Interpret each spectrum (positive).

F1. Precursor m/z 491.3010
81.0340|0.114 "C5H5O+"
139.0391|0.086 "C7H7O3+"
217.0853|0.100 "C13H13O3+"
235.0955|0.061 "C13H15O4+"
334.9339|0.081
334.9764|0.136
437.2676|0.323 "C28H37O4+ loss of 3 H2O"
455.2788|1.000 "C28H39O5+ loss of 2 H2O"
455.3408|0.049
473.2898|0.259 "C28H41O6+ loss of H2O"
Assignment: Tentative composition C28H43O7+. tR 396 s.
Ranked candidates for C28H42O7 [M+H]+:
  Macrocarpal J, CC(C)CC(c1c(O)c(C=O)c(O)c(C=O)c1O)C1CCC(C)(O)C2CC(C(C)(C)O)CCC12C (0.10)
  Cystochromone D, CC(O)Cc1cc(=O)c2c(CCCCCCC(=O)C(O)CCCCCC(C)(C)O)cc(O)cc2o1 (0.08)
  Bipolahydroquinone A, CCC(C)C(=O)C(C)c1cc(O)c2c(c1O)OC1(C)CCC3OC(C(C)(C)O)CCC3(C)C1C2O (0.06)
  Colletotrichin, C=C1CCC2C(C)(CCC(C)(C)O)C(O)CCC2(C)C1Cc1c(OC)oc(C)c(C(=O)OC)c1=O (0.04)
  something else (0.72)

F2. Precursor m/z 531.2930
54.0220|0.045
70.9261|0.047
82.9104|0.068
130.9942|0.055 "C2H4NaO5+"
248.1602|0.061
334.9338|0.180
334.9720|0.070
513.2814|1.000 "C28H42NaO7+ loss of H2O"
531.2911|0.639 "precursor"
Assignment: Tentative composition C28H44NaO8+. tR 412 s.

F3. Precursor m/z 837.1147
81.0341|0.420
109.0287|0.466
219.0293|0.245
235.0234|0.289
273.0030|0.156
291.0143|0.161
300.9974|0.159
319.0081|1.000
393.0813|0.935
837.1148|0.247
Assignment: By mass alone: 109.0287 C6H5O2+, 81.0341 C5H5O+. tR 370 s.

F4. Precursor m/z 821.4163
61.0292|0.382 "C2H5O2+"
85.0289|1.000 "C4H5O2+"
91.0394|0.864 "C3H7O3+"
97.0287|0.575 "C5H5O2+"
127.0389|0.581
145.0493|0.593 "C6H9O4+"
163.0598|0.287 "C6H11O5+"
183.0651|0.204 "C9H11O4+"
261.2213|0.384 "C18H29O+"
335.2577|0.900 "C21H35O3+"
Assignment: Tentative composition C39H65O18+. tR 429 s.

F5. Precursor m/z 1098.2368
81.0341|0.155 "C5H5O+"
109.0286|0.172 "C6H5O2+"
235.0234|0.122 "C11H7O6+"
291.0133|0.130 "C13H7O8+"
319.0082|0.376
375.0707|0.154 "C18H15O9+"
393.0812|1.000 "C18H17O10+"
837.1130|0.424 "C38H29O22+"
893.1754|0.189 "C42H37O22+"
911.1861|0.558 "C42H39O23+"
Assignment: Tentative composition C49H48NO28+. tR 370 s.

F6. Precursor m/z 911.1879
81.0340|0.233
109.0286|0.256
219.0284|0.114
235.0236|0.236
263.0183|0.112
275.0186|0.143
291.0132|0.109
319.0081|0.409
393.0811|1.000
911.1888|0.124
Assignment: By mass alone: 109.0286 C6H5O2+, 81.0340 C5H5O+. tR 370 s.

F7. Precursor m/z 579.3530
81.0341|0.095 "C5H5O+"
95.0496|0.082 "C6H7O+"
121.1017|0.053 "C9H13+"
139.0395|0.058 "C7H7O3+"
439.2455|0.045
471.2883|0.045
489.2998|0.237 "C32H41O4+ loss of H10O5"
507.3107|1.000 "C32H43O5+ loss of H8O4"
525.3199|0.403 "C32H45O6+ loss of 3 H2O"
543.3319|0.219 "C32H47O7+ loss of 2 H2O"
Assignment: Ion C32H51O9+, likely [M+H]+ of C32H50O9; structure open. tR 391 s.

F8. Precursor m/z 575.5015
57.0707|0.204 "C4H9+"
67.0549|0.189 "C5H7+"
69.0705|0.144 "C5H9+"
71.0862|0.184 "C5H11+"
81.0704|0.319 "C6H9+"
83.0860|0.207 "C6H11+"
95.0859|0.355 "C7H11+"
97.1016|0.142 "C7H13+"
109.1014|0.208 "C8H13+"
575.5012|1.000 "precursor"
Assignment: Ion C37H67O4+, likely [M+H-H2O]+ of C37H68O5; structure open. tR 454 s.

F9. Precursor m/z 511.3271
95.0860|0.087 "C7H11+"
121.1012|0.076 "C9H13+"
139.0387|0.396 "C7H7O3+"
165.0546|0.089 "C9H9O3+"
343.2295|0.073
403.2628|0.064
421.2724|0.606 "C28H37O3+ loss of H10O5"
439.2838|1.000 "C28H39O4+ loss of H8O4"
457.2942|0.670 "C28H41O5+ loss of 3 H2O"
475.3076|0.171 "C28H43O6+ loss of 2 H2O"
Assignment: Tentative composition C28H47O8+. tR 391 s.

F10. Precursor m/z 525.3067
81.0340|0.543 "C5H5O+"
155.0336|0.256 "C7H7O4+"
205.0858|0.713 "C12H13O3+"
207.0652|0.707 "C11H11O4+"
223.0963|0.837 "C12H15O4+"
249.1840|0.294 "C16H25O2+"
435.2536|0.254 "C28H35O4+ loss of H10O5"
453.2639|0.706 "C28H37O5+ loss of H8O4"
471.2744|0.987 "C28H39O6+ loss of 3 H2O"
489.2844|1.000 "C28H41O7+ loss of 2 H2O"
Assignment: Tentative composition C28H45O9+. tR 366 s.

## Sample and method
Source: Ricinus communis
Mass spectrometer: Orbitrap Fusion
Study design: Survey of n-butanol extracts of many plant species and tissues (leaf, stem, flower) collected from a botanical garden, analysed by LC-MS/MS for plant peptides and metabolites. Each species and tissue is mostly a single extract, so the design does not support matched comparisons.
Material: flower
Setting: botanical garden, adult live plants
Dataset: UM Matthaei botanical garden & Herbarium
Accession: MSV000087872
